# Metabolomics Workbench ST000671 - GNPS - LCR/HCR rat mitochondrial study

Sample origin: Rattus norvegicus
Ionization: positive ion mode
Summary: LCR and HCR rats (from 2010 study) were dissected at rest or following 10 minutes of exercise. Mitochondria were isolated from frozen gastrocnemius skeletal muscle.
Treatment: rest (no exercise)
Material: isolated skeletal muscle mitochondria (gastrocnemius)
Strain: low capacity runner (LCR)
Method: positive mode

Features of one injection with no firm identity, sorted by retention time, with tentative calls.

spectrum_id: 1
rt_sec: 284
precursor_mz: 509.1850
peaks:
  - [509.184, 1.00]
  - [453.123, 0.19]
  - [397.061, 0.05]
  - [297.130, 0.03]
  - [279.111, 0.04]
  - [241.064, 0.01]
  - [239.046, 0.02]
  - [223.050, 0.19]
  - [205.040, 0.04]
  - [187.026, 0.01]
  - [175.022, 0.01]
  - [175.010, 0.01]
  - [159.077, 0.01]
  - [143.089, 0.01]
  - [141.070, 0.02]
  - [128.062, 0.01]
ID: Likely metal adduct ion.

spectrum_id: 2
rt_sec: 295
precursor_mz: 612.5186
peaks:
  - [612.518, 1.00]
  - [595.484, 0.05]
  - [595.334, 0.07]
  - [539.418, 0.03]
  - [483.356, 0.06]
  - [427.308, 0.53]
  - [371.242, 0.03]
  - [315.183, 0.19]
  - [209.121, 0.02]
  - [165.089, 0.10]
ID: Candidate ion formulas, none certain: C36H70NO6+ (79% of fragment height). Under C36H70NO6+: fragment formulas: 427.308 C24H43O6+, 371.242 C20H35O6+.

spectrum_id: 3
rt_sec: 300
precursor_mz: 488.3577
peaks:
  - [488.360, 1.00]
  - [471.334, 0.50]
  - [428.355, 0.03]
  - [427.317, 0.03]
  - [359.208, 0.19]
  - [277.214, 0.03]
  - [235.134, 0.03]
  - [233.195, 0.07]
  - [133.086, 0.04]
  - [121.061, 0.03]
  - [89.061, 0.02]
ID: Tentatively CC(C)(C)CC(C)(C)c1ccc(OCCOCCOCCOCCOCCOCCO)cc1 or a related isomer (C26H46O7, [M+NH4]+). Class: Benzene and substituted derivatives.
Annotated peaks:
m/z 235.134 C14H19O3+
m/z 359.208 C18H31O7+
m/z 471.334 C26H47O7+ loss of NH3
m/z 488.360 C26H50NO7+ precursor
Possible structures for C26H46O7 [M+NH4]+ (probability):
CC(C)(C)CC(C)(C)c1ccc(OCCOCCOCCOCCOCCOCCO)cc1 (0.45)
none of these (0.55)

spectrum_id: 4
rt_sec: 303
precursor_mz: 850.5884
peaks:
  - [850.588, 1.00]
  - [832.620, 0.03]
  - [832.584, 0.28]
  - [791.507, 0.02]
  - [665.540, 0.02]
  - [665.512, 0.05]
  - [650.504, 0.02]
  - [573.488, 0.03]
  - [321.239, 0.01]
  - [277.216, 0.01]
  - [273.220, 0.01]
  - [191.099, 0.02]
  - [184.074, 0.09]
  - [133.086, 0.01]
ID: Ion C48H85NO9P+, likely [M+H]+ of C48H84NO9P; structure open.
Annotated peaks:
m/z 184.074 C5H15NO4P+
m/z 273.220 C19H29O+
m/z 573.488 C37H65O4+
m/z 832.584 C48H83NO8P+ loss of H2O
m/z 850.588 C48H85NO9P+ precursor

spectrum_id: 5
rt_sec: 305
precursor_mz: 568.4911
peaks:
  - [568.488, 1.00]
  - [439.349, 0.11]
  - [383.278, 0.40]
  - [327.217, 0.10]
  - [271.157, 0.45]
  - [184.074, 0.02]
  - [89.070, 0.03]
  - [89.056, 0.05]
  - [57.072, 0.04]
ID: Candidate ion formulas, none certain: C34H66NO5+ (65% of fragment height). Under C34H66NO5+: fragments: 383.278 C22H39O5+, 327.217 C18H31O5+.

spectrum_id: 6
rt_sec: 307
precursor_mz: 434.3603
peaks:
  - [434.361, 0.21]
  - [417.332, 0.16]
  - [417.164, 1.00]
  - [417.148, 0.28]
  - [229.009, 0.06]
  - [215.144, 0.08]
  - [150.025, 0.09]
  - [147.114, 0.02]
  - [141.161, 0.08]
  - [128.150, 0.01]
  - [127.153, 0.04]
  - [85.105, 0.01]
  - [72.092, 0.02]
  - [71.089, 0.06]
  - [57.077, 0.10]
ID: Ion formula probably C25H49NNaO3+. Another ion of the same compound would help confirm this. Some main peaks are unassigned, so the spectrum may be mixed.

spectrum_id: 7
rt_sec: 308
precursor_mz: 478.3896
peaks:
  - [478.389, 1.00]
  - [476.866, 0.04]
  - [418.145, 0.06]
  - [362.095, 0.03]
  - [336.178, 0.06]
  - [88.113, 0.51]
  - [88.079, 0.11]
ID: Ion formula probably C29H52NO4+. A better scan would help confirm this.
Annotated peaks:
m/z 88.113 C5H14N+
m/z 478.389 C29H52NO4+ precursor

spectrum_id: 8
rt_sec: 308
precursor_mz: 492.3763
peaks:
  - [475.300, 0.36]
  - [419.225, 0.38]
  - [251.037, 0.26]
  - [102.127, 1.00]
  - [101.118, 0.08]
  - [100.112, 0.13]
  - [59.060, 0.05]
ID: Fragments with one fitting formula: 102.127 C6H16N+, 100.112 C6H14N+.

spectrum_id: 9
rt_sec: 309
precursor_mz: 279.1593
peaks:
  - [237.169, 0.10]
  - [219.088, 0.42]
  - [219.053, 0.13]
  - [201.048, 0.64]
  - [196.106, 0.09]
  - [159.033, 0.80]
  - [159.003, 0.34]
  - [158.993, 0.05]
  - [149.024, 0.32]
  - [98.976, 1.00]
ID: Reads as calcium adduct ion (CaC10H27N2O4+).

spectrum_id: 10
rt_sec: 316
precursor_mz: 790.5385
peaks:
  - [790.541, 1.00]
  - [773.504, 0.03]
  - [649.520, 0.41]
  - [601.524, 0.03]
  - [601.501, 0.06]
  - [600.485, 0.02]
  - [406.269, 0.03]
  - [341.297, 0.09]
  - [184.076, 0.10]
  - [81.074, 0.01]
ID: Ion formula probably C45H77NO8P+. Class: Glycerophospholipids.
Annotated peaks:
m/z 184.076 C12H10NO+
m/z 406.269 C20H41NO5P+
m/z 649.520 C43H69O4+
m/z 790.541 C45H77NO8P+ precursor

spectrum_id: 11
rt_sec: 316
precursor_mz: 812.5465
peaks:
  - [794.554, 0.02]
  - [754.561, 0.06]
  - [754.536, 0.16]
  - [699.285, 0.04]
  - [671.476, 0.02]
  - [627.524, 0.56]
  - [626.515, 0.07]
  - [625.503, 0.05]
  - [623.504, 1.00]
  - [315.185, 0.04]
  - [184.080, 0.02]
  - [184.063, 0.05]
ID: Ion C44H79NO10P+, likely [M+H]+ of C44H78NO10P; structure open.
Annotated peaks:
m/z 625.503 C37H69O7+
m/z 754.536 C42H77NO8P+ loss of C2H2O2

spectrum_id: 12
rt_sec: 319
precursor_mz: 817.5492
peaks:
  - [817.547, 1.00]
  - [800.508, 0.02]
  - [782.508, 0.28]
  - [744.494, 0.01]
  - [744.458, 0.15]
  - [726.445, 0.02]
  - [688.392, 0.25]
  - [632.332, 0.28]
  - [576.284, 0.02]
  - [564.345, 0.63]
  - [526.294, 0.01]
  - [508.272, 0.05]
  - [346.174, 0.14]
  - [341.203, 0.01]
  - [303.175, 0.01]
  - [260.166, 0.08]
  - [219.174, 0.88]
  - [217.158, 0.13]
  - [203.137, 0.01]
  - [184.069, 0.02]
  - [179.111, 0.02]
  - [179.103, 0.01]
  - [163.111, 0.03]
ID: Ion C48H73N4O7+, likely [M+NH4]+ of C48H69N3O7; structure open.
Annotated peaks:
m/z 217.158 C15H21O+
m/z 219.174 C15H23O+
m/z 260.166 C16H22NO2+
m/z 346.174 C18H24N3O4+
m/z 508.272 C30H38NO6+
m/z 564.345 C33H46N3O5+
m/z 632.332 C36H46N3O7+
m/z 688.392 C40H54N3O7+
m/z 744.458 C44H62N3O7+ loss of C4H11N
m/z 782.508 C48H68N3O6+ loss of H2O + NH3
m/z 817.547 C48H73N4O7+ precursor
Possible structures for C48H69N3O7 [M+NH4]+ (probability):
CC(C)(C)c1cc(Cn2c(=O)n(Cc3cc(C(C)(C)C)c(O)c(C(C)(C)C)c3)c(=O)n(C(O)c3cc(C(C)(C)C)c(O)c(C(C)(C)C)c3)c2=O)cc(C(C)(C)C)c1O (in silico) (0.12)
CC(C)(C)c1cc(Cn2c(=O)n(Cc3cc(C(C)(C)C)c(O)c(C(C)(C)C)c3)c(=O)n(Cc3cc(C(C)(C)C)c(O)c(C(C)(C)CO)c3)c2=O)cc(C(C)(C)C)c1O (in silico) (0.04)
none of these (0.84)

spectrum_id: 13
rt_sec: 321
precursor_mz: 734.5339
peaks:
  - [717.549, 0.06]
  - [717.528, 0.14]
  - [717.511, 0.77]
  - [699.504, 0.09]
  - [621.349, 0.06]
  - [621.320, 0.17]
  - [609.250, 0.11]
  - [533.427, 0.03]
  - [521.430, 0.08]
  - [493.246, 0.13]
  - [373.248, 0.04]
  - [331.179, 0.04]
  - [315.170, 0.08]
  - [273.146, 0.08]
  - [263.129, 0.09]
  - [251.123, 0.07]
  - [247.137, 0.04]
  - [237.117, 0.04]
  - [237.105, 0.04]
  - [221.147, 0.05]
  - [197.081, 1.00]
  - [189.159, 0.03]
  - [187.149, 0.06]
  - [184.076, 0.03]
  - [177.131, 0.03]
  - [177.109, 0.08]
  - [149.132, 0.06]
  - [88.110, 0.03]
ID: Neutral losses: NH3 to 717.511. Fragments with one fitting formula: 149.132 C11H17+.

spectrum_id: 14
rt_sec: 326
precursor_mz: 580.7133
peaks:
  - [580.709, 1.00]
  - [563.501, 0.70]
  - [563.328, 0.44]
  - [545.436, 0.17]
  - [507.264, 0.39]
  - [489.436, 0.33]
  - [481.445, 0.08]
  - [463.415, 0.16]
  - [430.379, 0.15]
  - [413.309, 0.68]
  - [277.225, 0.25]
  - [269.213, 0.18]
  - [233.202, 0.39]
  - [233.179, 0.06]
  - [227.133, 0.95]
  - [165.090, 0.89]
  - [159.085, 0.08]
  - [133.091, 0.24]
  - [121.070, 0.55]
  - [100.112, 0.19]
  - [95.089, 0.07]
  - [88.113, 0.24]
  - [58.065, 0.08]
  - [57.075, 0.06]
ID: Fragments with one fitting formula: 100.112 C6H14N+, 58.065 C3H8N+.

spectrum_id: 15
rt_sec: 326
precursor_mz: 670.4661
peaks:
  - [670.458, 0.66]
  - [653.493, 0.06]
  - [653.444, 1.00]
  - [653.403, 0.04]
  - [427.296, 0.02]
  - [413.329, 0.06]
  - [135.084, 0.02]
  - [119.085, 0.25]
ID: Candidate ion formulas, none certain: C40H64NO7+ (76% of fragment height); C37H68NO7S+ (82% of fragment height). Neutral losses: NH3 to 653.444. Fragments with one fitting formula: 119.085 C9H11+.

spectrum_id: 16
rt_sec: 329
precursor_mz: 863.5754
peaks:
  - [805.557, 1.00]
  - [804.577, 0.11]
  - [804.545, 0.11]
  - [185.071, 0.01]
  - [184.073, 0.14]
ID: Ion formula probably C44H84N2O12P+.
Annotated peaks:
m/z 184.073 C5H15NO4P+
m/z 804.545 C43H81O11P+•
m/z 805.557 C43H82O11P+ loss of CH2N2O
